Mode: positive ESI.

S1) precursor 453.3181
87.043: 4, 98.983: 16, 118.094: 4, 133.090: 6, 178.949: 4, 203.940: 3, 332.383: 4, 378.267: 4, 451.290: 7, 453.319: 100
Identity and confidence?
Best ion formula, uncertain: C26H45O6+. A better scan would help confirm this. Elutes at 483 s.

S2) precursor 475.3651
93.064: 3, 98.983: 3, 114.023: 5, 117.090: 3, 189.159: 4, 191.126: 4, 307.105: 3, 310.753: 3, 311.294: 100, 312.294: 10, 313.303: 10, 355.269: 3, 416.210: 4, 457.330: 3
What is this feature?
Tentatively 2-[2-[2-(2-octadecanoyloxyethoxy)ethoxy]ethoxy]acetic acid, CCCCCCCCCCCCCCCCCC(=O)OCCOCCOCCOCC(=O)O or a related isomer (C26H50O7, [M+H]+). (p = 0.65). Elutes at 484 s.
Possible structures for C26H50O7 [M+H]+ (probability): 2-[2-[2-(2-octadecanoyloxyethoxy)ethoxy]ethoxy]acetic acid, CCCCCCCCCCCCCCCCCC(=O)OCCOCCOCCOCC(=O)O: 0.65; something else: 0.35
Fragment ions: 311.294: C20H39O2+

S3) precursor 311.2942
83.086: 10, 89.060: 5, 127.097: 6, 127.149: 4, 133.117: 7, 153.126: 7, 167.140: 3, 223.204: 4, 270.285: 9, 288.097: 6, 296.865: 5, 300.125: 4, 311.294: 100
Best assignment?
Ion C20H39O2+, likely [M+H]+ of C20H38O2; structure open. Elutes at 484 s.

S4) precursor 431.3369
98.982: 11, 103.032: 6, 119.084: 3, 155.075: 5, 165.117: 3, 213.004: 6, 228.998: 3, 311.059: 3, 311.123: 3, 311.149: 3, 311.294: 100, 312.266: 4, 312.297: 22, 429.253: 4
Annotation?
Composition C24H47O6+; not identified further. A better scan would help confirm this. (p = 0.94). Elutes at 485 s.
Fragment ions: 311.294: C20H39O2+

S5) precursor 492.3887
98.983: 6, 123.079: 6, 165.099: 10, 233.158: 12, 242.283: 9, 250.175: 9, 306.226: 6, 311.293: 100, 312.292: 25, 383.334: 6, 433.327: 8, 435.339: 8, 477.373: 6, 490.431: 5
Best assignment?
Best ion formula, uncertain: C26H54NO7+. Another ion of the same compound would help confirm this. (p = 0.64). Elutes at 487 s.
Fragment ions: 242.283: C16H36N+; 306.226: C15H32NO5+; 311.293: C20H39O2+

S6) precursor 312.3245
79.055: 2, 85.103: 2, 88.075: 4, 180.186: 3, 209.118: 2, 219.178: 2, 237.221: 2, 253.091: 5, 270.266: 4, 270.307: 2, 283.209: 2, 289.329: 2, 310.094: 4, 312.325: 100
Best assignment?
Best ion formula, uncertain: C20H42NO+. A better scan would help confirm this. Elutes at 488 s.

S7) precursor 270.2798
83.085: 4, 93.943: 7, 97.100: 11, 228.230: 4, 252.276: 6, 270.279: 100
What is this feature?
Composition C17H36NO+; not identified further. Elutes at 490 s.

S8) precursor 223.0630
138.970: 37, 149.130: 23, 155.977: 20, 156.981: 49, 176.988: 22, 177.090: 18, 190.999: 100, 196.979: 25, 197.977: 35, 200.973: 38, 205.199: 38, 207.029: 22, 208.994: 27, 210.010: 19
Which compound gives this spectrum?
Best ion formula, uncertain: C9H19S3+. A better scan would help confirm this. Some main peaks are unassigned, so the spectrum may be mixed. Elutes at 492 s.

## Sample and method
Source: Homo sapiens
Acquired on: maXis
Study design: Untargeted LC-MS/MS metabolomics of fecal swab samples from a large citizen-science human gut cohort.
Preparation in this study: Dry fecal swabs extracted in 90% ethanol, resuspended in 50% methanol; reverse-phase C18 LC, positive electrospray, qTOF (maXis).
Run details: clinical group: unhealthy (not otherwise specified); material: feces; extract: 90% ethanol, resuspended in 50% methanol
Study: AmericanGut3K dataset
Accession: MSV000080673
